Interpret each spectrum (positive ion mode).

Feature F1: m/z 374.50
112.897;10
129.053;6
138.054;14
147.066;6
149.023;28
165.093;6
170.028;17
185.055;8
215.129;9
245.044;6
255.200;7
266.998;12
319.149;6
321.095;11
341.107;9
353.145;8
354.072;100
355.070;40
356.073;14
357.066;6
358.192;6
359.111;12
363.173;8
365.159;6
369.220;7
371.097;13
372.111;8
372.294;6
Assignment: Reads as siloxane background ion. A better scan would help confirm this. (p = 0.93). RT 656 s.

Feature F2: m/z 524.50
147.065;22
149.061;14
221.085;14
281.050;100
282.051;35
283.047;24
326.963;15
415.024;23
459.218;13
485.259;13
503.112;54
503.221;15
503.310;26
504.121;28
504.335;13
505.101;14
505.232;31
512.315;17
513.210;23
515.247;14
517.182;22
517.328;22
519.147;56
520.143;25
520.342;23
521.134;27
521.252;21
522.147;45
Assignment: Reads as siloxane background ion. A better scan would help confirm this. (p = 0.93). RT 656 s.

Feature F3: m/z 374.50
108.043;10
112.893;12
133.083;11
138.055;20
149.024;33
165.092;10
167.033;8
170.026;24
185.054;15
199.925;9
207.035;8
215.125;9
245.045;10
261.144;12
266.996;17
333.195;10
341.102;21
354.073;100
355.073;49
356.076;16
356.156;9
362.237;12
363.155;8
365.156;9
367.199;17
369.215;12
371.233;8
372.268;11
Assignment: Reads as siloxane background ion. A better scan would help confirm this. (p = 0.93). RT 656 s.

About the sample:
Source: Homo sapiens
Mass spectrometer: TripleTOF 5600+
Method: SWATH positive mode
Clinical group: NASH without carcinoma
Material: serum
Project: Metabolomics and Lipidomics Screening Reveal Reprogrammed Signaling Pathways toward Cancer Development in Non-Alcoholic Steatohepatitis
